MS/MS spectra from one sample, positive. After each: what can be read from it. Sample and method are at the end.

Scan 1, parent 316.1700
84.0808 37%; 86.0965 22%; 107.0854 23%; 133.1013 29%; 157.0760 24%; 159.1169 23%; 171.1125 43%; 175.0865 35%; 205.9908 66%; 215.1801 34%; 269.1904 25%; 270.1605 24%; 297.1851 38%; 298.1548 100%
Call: Small ions: 133.1013 C10H13+, 107.0854 C8H11+, 86.0965 C5H12N+, 84.0808 C5H10N+. Often a marker: 86.0965 (leucine or isoleucine immonium), 84.0808 (lysine or pipecolate immonium); isomers are possible. Elutes at 3.3 min.

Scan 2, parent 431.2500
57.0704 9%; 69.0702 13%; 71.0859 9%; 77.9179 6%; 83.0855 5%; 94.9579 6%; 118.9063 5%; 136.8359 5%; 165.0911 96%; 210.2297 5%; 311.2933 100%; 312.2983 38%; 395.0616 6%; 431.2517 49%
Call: Small ions: 83.0855 C6H11+, 71.0859 C5H11+, 69.0702 C5H9+, 57.0704 C4H9+. Elutes at 7.5 min.

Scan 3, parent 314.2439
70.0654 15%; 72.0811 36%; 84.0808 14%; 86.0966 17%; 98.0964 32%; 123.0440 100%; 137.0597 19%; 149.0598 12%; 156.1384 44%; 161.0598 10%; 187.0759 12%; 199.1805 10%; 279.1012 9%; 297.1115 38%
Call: Small ions: 156.1384 C9H18NO+, 98.0964 C6H12N+, 86.0966 C5H12N+, 84.0808 C5H10N+, 72.0811 C4H10N+, 70.0654 C4H8N+. Often a marker: 86.0966 (leucine or isoleucine immonium), 70.0654 (proline immonium); isomers are possible. Elutes at 2.4 min.

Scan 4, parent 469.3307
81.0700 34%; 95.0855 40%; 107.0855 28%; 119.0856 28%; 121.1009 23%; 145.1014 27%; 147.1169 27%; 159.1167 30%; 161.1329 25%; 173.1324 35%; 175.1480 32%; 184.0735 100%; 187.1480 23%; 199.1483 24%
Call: Small ions: 173.1324 C13H17+, 161.1329 C12H17+, 159.1167 C12H15+, 147.1169 C11H15+, 145.1014 C11H13+, 121.1009 C9H13+, 119.0856 C9H11+, 107.0855 C8H11+, 95.0855 C7H11+, 81.0700 C6H9+. Elutes at 5.5 min.

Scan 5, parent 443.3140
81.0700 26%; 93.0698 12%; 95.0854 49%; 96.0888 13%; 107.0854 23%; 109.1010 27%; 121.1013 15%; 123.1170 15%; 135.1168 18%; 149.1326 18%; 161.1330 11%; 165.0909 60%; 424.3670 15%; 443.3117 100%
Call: Formula candidates: C28H43O4+, score 0.51; C26H44NaO4+, score 0.11. Assuming C28H43O4+: main product ions: 165.0909 C10H13O2+, 161.1330 C12H17+, 149.1326 C11H17+, 135.1168 C10H15+, 123.1170 C9H15+, 121.1013 C9H13+, 109.1010 C8H13+, 107.0854 C8H11+, 95.0854 C7H11+, 93.0698 C7H9+, 81.0700 C6H9+. Elutes at 7.1 min.

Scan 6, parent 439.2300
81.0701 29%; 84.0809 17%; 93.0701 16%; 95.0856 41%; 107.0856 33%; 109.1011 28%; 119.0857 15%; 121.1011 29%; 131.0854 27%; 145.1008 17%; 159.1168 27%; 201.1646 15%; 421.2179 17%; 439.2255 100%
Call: Small ions: 159.1168 C12H15+, 145.1008 C11H13+, 131.0854 C10H11+, 121.1011 C9H13+, 119.0857 C9H11+, 109.1011 C8H13+, 107.0856 C8H11+, 95.0856 C7H11+, 93.0701 C7H9+, 84.0809 C5H10N+, 81.0701 C6H9+. Often a marker: 84.0809 (lysine or pipecolate immonium); isomers are possible. Elutes at 4.2 min.

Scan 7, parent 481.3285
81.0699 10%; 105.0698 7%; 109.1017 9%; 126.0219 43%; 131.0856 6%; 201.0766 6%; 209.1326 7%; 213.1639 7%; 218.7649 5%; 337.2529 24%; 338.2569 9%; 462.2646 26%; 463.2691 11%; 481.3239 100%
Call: Small ions: 131.0856 C10H11+, 109.1017 C8H13+, 105.0698 C8H9+, 81.0699 C6H9+. Elutes at 6.9 min.

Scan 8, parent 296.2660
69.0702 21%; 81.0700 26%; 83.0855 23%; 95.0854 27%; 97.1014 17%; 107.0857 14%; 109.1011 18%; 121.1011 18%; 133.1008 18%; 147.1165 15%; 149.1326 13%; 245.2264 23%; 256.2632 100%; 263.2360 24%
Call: The ion is C19H35O2+. Class: Fatty Acyls. The selected precursor is its M+1 isotope peak. Elutes at 7.7 min.

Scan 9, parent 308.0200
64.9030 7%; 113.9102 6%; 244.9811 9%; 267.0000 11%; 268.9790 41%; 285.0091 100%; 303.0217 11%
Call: Likely siloxane background ion. Elutes at 10.6 min.

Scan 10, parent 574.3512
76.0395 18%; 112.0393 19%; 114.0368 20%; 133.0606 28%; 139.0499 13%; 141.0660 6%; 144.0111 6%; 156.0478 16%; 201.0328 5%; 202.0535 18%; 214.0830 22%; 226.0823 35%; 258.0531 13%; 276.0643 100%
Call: Small ions: 141.0660 C6H9N2O2+, 139.0499 C6H7N2O2+, 112.0393 C5H6NO2+, 76.0395 C2H6NO2+. Elutes at 7.3 min.

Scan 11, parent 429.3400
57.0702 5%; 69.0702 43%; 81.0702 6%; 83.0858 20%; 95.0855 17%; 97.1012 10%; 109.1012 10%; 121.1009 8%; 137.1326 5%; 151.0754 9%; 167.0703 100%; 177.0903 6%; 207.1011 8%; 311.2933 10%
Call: Small ions: 137.1326 C10H17+, 121.1009 C9H13+, 109.1012 C8H13+, 97.1012 C7H13+, 95.0855 C7H11+, 83.0858 C6H11+, 81.0702 C6H9+, 69.0702 C5H9+, 57.0702 C4H9+. Formula candidates: C25H49O3S+, score 0.23. Elutes at 7.4 min.

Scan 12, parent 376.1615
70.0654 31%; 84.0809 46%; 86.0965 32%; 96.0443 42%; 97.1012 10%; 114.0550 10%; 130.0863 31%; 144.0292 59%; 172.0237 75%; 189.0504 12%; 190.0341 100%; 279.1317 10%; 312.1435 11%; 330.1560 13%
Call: Precursor loses CH2O2 to 330.1560. Small ions: 144.0292 C5H6NO4+, 130.0863 C6H12NO2+, 114.0550 C5H8NO2+, 97.1012 C7H13+, 96.0443 C5H6NO+, 86.0965 C5H12N+, 84.0809 C5H10N+, 70.0654 C4H8N+. Often a marker: 86.0965 (leucine or isoleucine immonium), 84.0809 (lysine or pipecolate immonium), 70.0654 (proline immonium); isomers are possible. Formula candidates: C16H26NO9+, score 0.24. Elutes at 2.2 min.

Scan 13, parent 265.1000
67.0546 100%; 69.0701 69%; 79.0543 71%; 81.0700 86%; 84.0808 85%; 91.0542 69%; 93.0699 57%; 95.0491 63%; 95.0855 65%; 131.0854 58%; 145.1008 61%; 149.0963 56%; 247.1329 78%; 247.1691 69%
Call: Formula candidates: C13H17N2O2S+, score 0.68. The first would be C13H16N2O2S as [M+H]+. Assuming C13H17N2O2S+: assigned ions: 149.0963 C10H13O+, 145.1008 C11H13+, 131.0854 C10H11+, 95.0855 C7H11+, 95.0491 C6H7O+, 93.0699 C7H9+, 91.0542 C7H7+, 84.0808 C5H10N+, 81.0700 C6H9+, 79.0543 C6H7+, 69.0701 C5H9+, 67.0546 C5H7+. Elutes at 3.3 min.

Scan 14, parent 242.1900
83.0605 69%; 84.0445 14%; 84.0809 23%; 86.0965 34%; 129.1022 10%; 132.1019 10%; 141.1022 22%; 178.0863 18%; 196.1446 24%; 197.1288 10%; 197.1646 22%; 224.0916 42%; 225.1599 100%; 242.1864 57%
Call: Small ions: 86.0965 C5H12N+, 84.0809 C5H10N+. Often a marker: 86.0965 (leucine or isoleucine immonium), 84.0809 (lysine or pipecolate immonium); isomers are possible. Elutes at 0.6 min.

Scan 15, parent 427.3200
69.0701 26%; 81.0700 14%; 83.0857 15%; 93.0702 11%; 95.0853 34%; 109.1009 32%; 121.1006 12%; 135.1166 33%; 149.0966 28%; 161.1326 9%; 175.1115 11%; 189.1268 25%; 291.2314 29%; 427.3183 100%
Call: The ion is C28H43O3+. Class: Steroids and steroid derivatives. This scan alone may not settle the call. Elutes at 7.6 min.
Assigned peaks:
427.3183 C28H43O3+ precursor
291.2314 C19H31O2+
189.1268 C13H17O+
175.1115 C12H15O+
161.1326 C12H17+
149.0966 C10H13O+
135.1166 C10H15+
121.1006 C9H13+
109.1009 C8H13+
95.0853 C7H11+
93.0702 C7H9+
83.0857 C6H11+
81.0700 C6H9+
69.0701 C5H9+

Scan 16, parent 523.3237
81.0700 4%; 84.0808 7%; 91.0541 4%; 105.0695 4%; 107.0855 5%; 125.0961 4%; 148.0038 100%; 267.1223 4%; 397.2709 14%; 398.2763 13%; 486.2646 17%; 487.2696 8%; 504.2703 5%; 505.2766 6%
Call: Small ions: 107.0855 C8H11+, 84.0808 C5H10N+. Elutes at 4.6 min.

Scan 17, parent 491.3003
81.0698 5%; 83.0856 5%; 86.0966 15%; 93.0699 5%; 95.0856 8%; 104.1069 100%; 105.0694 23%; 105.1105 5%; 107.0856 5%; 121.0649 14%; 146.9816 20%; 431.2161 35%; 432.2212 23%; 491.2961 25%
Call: Small ions: 121.0649 C8H9O+, 105.0694 C8H9+, 104.1069 C5H14NO+, 95.0856 C7H11+, 86.0966 C5H12N+, 83.0856 C6H11+, 81.0698 C6H9+. Often a marker: 104.1069 (choline), 86.0966 (leucine or isoleucine immonium); isomers are possible. Elutes at 5.6 min.

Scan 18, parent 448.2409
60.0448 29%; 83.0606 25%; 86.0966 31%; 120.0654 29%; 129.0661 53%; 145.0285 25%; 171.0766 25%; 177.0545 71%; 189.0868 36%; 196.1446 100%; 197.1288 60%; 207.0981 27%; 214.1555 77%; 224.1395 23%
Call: Small ions: 171.0766 C7H11N2O3+, 129.0661 C5H9N2O2+, 120.0654 C4H10NO3+, 86.0966 C5H12N+, 83.0606 C4H7N2+, 60.0448 C2H6NO+. Often a marker: 86.0966 (leucine or isoleucine immonium); isomers are possible. Formula candidates: C21H35N3NaO6+, score 0.28. Elutes at 2.1 min.

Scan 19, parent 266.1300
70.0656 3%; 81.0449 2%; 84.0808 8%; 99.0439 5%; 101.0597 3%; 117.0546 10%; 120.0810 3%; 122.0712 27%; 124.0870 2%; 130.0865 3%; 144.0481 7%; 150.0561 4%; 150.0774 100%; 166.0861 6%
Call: Small ions: 122.0712 C6H8N3+, 84.0808 C5H10N+. Elutes at 0.5 min.

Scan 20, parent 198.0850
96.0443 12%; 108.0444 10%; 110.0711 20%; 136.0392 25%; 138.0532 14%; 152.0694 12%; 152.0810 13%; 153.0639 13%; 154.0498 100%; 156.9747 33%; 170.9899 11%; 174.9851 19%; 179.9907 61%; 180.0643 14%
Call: Tentative composition C6H13N3NaO3+. This scan alone may not settle the call. Much of the strong signal is not assigned to this ion. Elutes at 0.3 min.

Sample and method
Organism: Mus musculus
Instrument: Q Exactive
Study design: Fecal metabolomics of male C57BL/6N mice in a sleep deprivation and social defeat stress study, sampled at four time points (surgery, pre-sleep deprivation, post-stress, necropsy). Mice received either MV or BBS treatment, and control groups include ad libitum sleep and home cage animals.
Sleep: ad libitum
Latitude and longitude as deposited: 42.06 N, 87.67 W
Treatment: BBS (control)
Extract: methanol-water (1:1)
Method: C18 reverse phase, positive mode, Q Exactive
Material: stool
Time: necropsy
Strain: C57BL/6N
Project: ONR Primary - Stool
Tags: sleep, GNPS, ONR, Stool, Metabolomics
MassIVE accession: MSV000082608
